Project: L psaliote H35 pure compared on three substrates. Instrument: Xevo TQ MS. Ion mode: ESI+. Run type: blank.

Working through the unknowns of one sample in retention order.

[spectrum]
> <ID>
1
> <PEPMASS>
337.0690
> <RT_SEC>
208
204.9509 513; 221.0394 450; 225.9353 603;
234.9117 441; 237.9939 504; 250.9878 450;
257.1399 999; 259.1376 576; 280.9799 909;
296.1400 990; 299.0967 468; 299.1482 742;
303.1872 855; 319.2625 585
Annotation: Ion formula probably C17H14NaO6+. Some main peaks are unassigned, so the spectrum may be mixed.

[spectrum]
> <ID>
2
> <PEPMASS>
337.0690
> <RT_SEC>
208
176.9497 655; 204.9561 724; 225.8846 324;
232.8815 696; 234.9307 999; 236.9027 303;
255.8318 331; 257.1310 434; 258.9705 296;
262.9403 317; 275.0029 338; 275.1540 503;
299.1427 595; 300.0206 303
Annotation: Ion formula probably C17H14NaO6+. Some main peaks are unassigned, so the spectrum may be mixed.

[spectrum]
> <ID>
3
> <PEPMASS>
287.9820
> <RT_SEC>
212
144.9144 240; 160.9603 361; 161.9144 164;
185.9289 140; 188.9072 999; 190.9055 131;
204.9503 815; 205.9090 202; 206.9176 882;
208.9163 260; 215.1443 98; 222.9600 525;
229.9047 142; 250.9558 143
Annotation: Reads as inorganic or metal-containing ion. Estimated probability 0.65.

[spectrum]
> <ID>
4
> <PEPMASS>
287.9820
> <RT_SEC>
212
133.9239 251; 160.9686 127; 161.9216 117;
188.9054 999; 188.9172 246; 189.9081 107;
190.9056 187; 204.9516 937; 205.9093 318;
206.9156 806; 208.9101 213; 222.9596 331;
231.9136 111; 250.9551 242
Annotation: Reads as inorganic or metal-containing ion. Estimated probability 0.80.

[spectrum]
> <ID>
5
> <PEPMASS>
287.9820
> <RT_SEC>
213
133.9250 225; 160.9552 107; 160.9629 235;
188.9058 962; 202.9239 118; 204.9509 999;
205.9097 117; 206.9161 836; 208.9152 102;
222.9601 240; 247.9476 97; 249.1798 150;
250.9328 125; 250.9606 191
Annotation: Reads as inorganic or metal-containing ion. Estimated probability 0.65.

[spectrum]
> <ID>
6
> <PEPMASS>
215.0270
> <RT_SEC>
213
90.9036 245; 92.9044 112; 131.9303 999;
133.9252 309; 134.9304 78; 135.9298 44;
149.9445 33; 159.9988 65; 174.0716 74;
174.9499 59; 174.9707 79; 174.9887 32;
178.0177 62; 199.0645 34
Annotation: Reads as inorganic or metal-containing ion. Estimated probability 0.65.

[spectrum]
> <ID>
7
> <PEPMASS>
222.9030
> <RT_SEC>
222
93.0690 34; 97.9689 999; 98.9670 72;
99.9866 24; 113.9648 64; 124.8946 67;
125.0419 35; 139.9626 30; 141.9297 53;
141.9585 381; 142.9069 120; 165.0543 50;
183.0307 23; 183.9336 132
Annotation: Reads as inorganic or metal-containing ion. Estimated probability 0.80.

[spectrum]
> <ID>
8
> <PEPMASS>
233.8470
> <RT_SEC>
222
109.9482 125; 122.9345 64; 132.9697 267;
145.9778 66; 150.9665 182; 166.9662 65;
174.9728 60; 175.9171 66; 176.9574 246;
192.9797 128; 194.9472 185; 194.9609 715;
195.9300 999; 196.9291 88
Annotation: Reads as inorganic or metal-containing ion. Estimated probability 0.65.
